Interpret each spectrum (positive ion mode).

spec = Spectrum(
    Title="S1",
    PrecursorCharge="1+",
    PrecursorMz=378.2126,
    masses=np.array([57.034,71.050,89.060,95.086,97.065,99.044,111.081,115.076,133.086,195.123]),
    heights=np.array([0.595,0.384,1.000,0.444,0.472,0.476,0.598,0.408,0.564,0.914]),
    annotation=["C3H5O+","C4H7O+","C4H9O2+","C7H11+","C6H9O+","C5H7O2+","C7H11O+","C6H11O2+","C6H13O3+","C8H19O5+"]
)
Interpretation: Tentative composition C17H32NO8+. RT 275 s.

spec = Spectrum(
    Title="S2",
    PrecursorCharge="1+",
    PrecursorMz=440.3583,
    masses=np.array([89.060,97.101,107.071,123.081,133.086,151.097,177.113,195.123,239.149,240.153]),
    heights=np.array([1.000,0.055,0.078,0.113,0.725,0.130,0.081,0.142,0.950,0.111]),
    annotation=["C4H9O2+","C7H13+","C4H11O3+","","C6H13O3+","C6H15O4+","C8H17O4+","C8H19O5+","C10H23O6+",""]
)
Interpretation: Ion C22H50NO7+, likely [M+NH4]+ of C22H46O7; structure open. RT 262 s.
Ranked candidates for C22H46O7 [M+NH4]+: OCCCCCCCCCCCCOCCOCCOCCOCCOCCO (21%) | CCCCCCCCCCC(O)COCCOCCOCCOCCOCCO (5%) | other (74%)

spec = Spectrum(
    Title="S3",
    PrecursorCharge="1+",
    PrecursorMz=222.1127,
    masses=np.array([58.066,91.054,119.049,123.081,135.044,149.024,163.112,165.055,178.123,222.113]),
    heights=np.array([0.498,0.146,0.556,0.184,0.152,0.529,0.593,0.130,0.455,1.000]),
    annotation=["C3H8N+","C7H7+","C8H7O+","","C8H7O2+ (C4H9NO lost)","C8H5O3+ (C4H11N lost)","C11H15O+ (CHNO2 lost)","C9H9O3+ (C3H7N lost)","C11H16NO+ (CO2 lost)","precursor"]
)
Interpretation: Ion formula C12H16NO3+; adduct and structure open. A better scan would help confirm this. RT 220 s.

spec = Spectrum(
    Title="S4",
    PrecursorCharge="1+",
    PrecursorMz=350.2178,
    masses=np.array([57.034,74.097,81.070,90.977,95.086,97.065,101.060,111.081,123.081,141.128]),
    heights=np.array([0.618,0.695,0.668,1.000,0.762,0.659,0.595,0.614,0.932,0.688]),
    annotation=["C3H5O+","","C6H9+","","C7H11+","C6H9O+","C5H9O2+","C7H11O+","","C9H17O+"]
)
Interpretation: Tentative composition C16H32NO7+. RT 223 s.

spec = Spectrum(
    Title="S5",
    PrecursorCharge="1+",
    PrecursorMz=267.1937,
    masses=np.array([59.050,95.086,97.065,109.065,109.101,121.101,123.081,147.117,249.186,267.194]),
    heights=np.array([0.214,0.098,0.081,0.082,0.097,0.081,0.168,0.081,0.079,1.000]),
    annotation=["C3H7O+","C7H11+","C6H9O+","C7H9O+","C8H13+","C9H13+","","C11H15+","","precursor"]
)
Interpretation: Tentative composition C14H28NaO3+. RT 231 s.

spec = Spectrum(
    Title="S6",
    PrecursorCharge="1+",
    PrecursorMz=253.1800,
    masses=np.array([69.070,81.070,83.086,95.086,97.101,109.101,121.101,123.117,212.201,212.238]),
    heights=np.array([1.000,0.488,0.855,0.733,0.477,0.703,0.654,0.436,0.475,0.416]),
    annotation=["C5H9+","C6H9+","C6H11+","C7H11+","C7H13+","C8H13+","C9H13+","C9H15+","",""]
)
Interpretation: Ion C15H25O3+, likely [M+H]+ of C15H24O3; structure open. RT 260 s.

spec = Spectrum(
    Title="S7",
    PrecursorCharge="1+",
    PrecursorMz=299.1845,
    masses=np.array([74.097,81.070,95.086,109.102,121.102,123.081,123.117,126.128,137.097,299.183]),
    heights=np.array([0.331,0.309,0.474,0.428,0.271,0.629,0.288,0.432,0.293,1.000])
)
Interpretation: Low-mass fragments fit 137.097 C9H13O+, 126.128 C8H16N+, 123.117 C9H15+, 121.102 C9H13+, 109.102 C8H13+, 95.086 C7H11+, 81.070 C6H9+, 74.097 C4H12N+. No confident formula. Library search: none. RT 226 s.

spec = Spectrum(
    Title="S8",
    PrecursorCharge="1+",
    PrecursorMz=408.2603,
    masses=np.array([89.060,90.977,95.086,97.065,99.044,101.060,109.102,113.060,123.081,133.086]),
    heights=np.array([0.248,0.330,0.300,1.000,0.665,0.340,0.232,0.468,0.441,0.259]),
    annotation=["C4H9O2+","","C7H11+","C6H9O+","C5H7O2+","C5H9O2+","C8H13+","C6H9O2+","","C6H13O3+"]
)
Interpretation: Ion C19H38NO8+, likely [M+NH4]+ of C19H34O8; structure open. A better scan would help confirm this. RT 232 s.

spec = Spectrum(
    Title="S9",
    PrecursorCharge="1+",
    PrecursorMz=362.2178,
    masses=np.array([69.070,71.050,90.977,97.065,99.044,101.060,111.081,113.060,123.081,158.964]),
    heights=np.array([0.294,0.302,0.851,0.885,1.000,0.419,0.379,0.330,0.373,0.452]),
    annotation=["C5H9+","C4H7O+","","C6H9O+","C5H7O2+","C5H9O2+","C7H11O+","C6H9O2+","",""]
)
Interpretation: Ion C17H32NO7+, likely [M+NH4]+ of C17H28O7; structure open. RT 268 s.

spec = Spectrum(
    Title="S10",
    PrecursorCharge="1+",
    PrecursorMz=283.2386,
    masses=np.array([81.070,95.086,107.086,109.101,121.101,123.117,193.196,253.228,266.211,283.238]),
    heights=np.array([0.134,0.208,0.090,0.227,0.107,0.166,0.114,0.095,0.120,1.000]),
    annotation=["C6H9+","C7H11+","C8H11+","C8H13+","C9H13+","C9H15+","C14H25+ (C2H6N2O2 lost)","C15H29N2O+ (CH2O lost)","C16H28NO2+ (NH3 lost)","precursor"]
)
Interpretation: Tentative composition C16H31N2O2+. A better scan would help confirm this. RT 241 s.

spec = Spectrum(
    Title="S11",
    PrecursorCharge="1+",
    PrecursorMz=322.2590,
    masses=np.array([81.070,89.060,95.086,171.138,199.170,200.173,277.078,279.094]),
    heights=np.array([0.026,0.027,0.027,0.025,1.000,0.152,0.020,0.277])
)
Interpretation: Ion C16H36NO5+, likely [M+NH4]+ of C16H32O5; structure open. Much of the strong signal is not assigned to this ion. RT 245 s.

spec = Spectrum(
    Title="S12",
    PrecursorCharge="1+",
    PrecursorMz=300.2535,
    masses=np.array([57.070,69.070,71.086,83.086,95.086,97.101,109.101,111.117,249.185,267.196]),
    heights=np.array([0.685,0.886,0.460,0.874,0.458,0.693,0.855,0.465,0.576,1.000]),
    annotation=["C4H9+","C5H9+","C5H11+","C6H11+","C7H11+","C7H13+","C8H13+","C8H15+","",""]
)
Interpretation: Ion formula C17H34NO3+; adduct and structure open. RT 268 s.

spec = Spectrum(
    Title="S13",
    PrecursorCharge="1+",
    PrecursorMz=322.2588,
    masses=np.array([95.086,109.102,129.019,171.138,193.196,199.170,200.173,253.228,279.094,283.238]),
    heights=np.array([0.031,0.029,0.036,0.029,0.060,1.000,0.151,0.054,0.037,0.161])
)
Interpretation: Ion formula C16H36NO5+; adduct and structure open. A better scan would help confirm this. Much of the strong signal is not assigned to this ion. RT 256 s.

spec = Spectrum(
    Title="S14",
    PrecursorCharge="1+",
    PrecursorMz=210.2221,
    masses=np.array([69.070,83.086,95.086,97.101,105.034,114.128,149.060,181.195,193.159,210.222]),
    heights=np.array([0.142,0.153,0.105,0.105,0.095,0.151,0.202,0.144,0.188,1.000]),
    annotation=["C5H9+","C6H11+","C7H11+","C7H13+","","C7H16N+ (C7H12 lost)","","C13H25+ (CH3N lost)","","precursor"]
)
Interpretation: Tentative composition C14H28N+. Another ion of the same compound would help confirm this. RT 228 s.

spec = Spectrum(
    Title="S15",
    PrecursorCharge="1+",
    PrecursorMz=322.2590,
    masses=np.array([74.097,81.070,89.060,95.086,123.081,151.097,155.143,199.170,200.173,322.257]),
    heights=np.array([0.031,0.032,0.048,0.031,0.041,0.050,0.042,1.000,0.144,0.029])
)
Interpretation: Ion formula C16H36NO5+; adduct and structure open. Much of the strong signal is not assigned to this ion. RT 235 s.

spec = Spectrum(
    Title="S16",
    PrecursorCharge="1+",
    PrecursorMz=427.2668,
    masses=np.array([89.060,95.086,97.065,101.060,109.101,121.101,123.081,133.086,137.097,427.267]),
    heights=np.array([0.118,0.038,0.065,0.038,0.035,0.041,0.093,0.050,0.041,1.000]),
    annotation=["C4H9O2+","C7H11+","C6H9O+","C5H9O2+","C8H13+","C9H13+","","C6H13O3+","C9H13O+","precursor"]
)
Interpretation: Ion C21H40NaO7+, likely [M+Na]+ of C21H40O7; structure open. Another ion of the same compound would help confirm this. RT 250 s.

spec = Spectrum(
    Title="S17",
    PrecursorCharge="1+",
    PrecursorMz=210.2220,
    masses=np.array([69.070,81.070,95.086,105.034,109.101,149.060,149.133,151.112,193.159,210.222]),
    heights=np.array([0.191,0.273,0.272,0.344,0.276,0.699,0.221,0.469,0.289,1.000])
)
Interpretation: Tentative composition C14H28N+. Another ion of the same compound would help confirm this. RT 217 s.

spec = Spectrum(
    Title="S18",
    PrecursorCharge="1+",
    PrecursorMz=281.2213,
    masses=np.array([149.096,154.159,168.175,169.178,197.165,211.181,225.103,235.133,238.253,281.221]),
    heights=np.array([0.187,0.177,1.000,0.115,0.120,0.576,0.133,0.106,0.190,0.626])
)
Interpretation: Low-mass fragments fit 168.175 C11H22N+, 154.159 C10H20N+, 149.096 C10H13O+. No confident formula. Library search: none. RT 272 s.

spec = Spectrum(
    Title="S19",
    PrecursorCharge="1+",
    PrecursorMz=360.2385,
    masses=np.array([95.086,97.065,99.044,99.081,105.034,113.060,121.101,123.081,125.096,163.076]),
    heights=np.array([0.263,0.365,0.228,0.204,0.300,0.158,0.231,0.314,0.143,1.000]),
    annotation=["C7H11+","C6H9O+","C5H7O2+","C6H11O+","C7H5O+","C6H9O2+","C9H13+","","C8H13O+","C10H11O2+"]
)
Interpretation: Ion C18H34NO6+, likely [M+NH4]+ of C18H30O6; structure open. A better scan would help confirm this. RT 238 s.

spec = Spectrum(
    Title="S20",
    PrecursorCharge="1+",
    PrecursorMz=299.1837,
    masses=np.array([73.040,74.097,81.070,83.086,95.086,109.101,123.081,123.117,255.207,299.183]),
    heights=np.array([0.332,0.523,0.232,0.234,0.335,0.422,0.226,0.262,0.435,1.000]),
    annotation=["","","C6H9+","C6H11+","C7H11+","C8H13+","","C9H15+","","precursor"]
)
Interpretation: Tentative composition C14H28NaO5+. Another ion of the same compound would help confirm this. RT 240 s.

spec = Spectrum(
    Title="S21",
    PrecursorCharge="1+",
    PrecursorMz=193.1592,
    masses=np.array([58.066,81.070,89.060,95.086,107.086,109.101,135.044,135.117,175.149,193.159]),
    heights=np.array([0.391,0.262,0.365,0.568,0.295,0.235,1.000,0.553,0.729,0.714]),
    annotation=["","C6H9+","","C7H11+ (C6H10O lost)","C8H11+ (C5H10O lost)","C8H13+ (C5H8O lost)","","C10H15+ (C3H6O lost)","C13H19+ (H2O lost)","precursor"]
)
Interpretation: Ion formula C13H21O+; adduct and structure open. Possibly formed in the source. RT 250 s.

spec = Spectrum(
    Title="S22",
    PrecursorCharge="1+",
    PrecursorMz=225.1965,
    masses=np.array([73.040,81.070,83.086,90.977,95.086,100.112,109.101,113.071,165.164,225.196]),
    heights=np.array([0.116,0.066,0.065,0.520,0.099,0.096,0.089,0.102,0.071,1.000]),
    annotation=["C2H5N2O+","C6H9+","C6H11+","","C7H11+","C6H14N+","C8H13+","C5H9N2O+","C12H21+ (CH4N2O lost)","precursor"]
)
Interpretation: Ion C13H25N2O+, likely [M+H]+ of C13H24N2O; structure open. A better scan would help confirm this. RT 247 s.

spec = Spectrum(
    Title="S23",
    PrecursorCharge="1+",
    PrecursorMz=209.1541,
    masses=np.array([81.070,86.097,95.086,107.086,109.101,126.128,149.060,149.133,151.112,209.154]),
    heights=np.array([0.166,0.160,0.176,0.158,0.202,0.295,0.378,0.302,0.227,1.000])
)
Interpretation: Precursor loses C2H4O2 to 149.133. Low-mass fragments fit 151.112 C10H15O+, 149.133 C11H17+, 109.101 C8H13+, 107.086 C8H11+, 95.086 C7H11+, 86.097 C5H12N+, 81.070 C6H9+. Possible markers: 86.097 (leucine or isoleucine immonium). No confident formula. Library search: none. RT 214 s.

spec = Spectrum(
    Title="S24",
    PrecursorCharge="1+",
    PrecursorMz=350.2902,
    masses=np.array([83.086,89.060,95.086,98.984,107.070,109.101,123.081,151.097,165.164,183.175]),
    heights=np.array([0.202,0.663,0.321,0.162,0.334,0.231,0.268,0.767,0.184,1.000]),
    annotation=["C6H11+","","C7H11+","","C4H11O3+","C8H13+","","C6H15O4+","C12H21+","C12H23O+"]
)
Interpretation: Ion C18H40NO5+, likely [M+NH4]+ of C18H36O5; structure open. RT 274 s.

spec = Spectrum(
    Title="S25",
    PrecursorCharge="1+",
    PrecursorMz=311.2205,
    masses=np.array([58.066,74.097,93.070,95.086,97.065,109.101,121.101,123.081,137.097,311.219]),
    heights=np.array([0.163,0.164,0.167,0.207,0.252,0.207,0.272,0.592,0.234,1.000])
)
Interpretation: Low-mass fragments fit 137.097 C9H13O+, 121.101 C9H13+, 109.101 C8H13+, 97.065 C6H9O+, 95.086 C7H11+, 93.070 C7H9+, 74.097 C4H12N+, 58.066 C3H8N+. No confident formula. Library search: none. RT 219 s.

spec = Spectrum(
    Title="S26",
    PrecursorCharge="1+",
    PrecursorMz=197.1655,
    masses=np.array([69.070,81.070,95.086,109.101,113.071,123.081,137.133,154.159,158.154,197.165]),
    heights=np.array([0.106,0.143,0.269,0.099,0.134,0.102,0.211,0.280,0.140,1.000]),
    annotation=["C5H9+","C6H9+","C7H11+","C8H13+ (C3H8N2O lost)","C5H9N2O+ (C6H12 lost)","","C10H17+ (CH4N2O lost)","C10H20N+ (HNCO lost)","C9H20NO+ (C2HN lost)","precursor"]
)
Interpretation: Tentative composition C11H21N2O+. A better scan would help confirm this. RT 220 s.

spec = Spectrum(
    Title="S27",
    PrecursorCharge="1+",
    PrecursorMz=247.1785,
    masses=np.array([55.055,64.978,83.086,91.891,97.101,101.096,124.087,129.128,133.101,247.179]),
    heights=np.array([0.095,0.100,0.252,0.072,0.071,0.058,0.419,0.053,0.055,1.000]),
    annotation=["C4H7+","","C6H11+","","C7H13+","C6H13O+","","C8H17O+","C10H13+","precursor"]
)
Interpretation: Ion C13H24N2NaO+, likely [M+Na]+ of C13H24N2O; structure open. Another ion of the same compound would help confirm this. RT 264 s.

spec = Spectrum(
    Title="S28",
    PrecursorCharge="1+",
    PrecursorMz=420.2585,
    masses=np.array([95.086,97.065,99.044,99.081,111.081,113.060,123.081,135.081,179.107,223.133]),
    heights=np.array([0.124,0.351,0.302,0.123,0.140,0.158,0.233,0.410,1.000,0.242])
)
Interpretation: Tentative formulas, best first: C18H39NNaO8+ 0.69; C20H38NO8+ 0.24. The first would be C18H39NO8 as [M+Na]+. Assuming C18H39NNaO8+: assigned ions: 223.133 C13H19O3+, 179.107 C11H15O2+, 135.081 C9H11O+, 113.060 C6H9O2+, 111.081 C7H11O+, 99.081 C6H11O+, 99.044 C5H7O2+, 97.065 C6H9O+, 95.086 C7H11+. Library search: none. RT 249 s.

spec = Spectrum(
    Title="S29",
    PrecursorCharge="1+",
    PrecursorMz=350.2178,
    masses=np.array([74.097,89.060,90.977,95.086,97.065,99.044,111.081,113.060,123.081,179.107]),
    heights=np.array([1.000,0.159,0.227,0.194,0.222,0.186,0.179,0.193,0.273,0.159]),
    annotation=["","C4H9O2+","","C7H11+","C6H9O+","C5H7O2+","C7H11O+","C6H9O2+","","C11H15O2+"]
)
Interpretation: Tentative composition C16H32NO7+. RT 212 s.

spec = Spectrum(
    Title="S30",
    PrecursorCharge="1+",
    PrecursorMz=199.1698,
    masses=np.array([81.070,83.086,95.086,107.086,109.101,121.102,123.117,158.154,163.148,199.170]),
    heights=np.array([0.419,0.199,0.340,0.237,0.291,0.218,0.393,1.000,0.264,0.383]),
    annotation=["C6H9+","C6H11+","C7H11+","C8H11+ (C4H12O2 lost)","C8H13+ (C4H10O2 lost)","C9H13+ (C3H10O2 lost)","C9H15+ (C3H8O2 lost)","","C12H19+ (2 H2O lost)","precursor"]
)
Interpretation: Ion formula C12H23O2+; adduct and structure open. RT 244 s.

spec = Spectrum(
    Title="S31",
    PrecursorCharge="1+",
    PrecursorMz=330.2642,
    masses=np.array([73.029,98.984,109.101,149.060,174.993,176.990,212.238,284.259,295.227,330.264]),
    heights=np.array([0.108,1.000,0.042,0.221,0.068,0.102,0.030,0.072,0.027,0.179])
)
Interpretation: Ion C18H36NO4+, likely [M+NH4]+ of C18H32O4; structure open. Much of the strong signal is not assigned to this ion. RT 277 s.

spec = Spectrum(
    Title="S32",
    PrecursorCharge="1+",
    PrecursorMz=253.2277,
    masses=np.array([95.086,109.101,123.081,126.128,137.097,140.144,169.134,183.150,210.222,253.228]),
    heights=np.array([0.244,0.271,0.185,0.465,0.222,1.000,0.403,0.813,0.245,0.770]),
    annotation=["C7H11+","C8H13+","","C8H16N+","C9H13O+","C9H18N+","C9H17N2O+ (C6H12 lost)","C10H19N2O+ (C5H10 lost)","C14H28N+ (HNCO lost)","precursor"]
)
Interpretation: Tentative composition C15H29N2O+. The call may need more than this one scan. RT 226 s.

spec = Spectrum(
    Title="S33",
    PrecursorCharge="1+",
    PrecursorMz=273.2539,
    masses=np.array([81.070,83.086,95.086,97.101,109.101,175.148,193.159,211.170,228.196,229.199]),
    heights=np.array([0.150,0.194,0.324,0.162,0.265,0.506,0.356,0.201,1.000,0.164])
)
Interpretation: Precursor loses C2H7N to 228.196. Low-mass fragments fit 109.101 C8H13+, 97.101 C7H13+, 95.086 C7H11+, 83.086 C6H11+, 81.070 C6H9+. Tentative formulas, best first: C15H33N2O2+ 0.12. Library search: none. RT 244 s.

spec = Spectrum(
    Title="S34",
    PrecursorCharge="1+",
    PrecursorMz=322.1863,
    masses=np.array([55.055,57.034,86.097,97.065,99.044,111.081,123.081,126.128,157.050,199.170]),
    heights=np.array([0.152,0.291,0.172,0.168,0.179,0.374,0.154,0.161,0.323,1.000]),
    annotation=["C4H7+","C3H5O+","","C6H9O+","C5H7O2+","C7H11O+","","","C7H9O4+","C12H23O2+"]
)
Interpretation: Ion C14H28NO7+, likely [M+NH4]+ of C14H24O7; structure open. RT 213 s.

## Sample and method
MS platform: Q Exactive
Run type: blank
Dataset: U19 T1000 Serum Untargeted Metabolomics
Tags: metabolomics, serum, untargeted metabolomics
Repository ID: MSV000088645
